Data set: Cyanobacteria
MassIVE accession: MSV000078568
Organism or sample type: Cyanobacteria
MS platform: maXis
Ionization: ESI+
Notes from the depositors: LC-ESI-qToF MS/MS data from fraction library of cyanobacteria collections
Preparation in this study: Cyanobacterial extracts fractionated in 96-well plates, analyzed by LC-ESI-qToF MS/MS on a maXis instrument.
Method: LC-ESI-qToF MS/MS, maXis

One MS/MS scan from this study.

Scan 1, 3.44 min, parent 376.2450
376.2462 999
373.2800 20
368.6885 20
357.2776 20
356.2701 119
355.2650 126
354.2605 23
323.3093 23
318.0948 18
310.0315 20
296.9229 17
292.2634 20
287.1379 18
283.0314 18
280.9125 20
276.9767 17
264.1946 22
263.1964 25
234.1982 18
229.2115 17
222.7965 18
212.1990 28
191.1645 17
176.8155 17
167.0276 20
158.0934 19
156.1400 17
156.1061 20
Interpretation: Tentative composition C20H35NNaO4+. Another ion of the same compound would help confirm this.
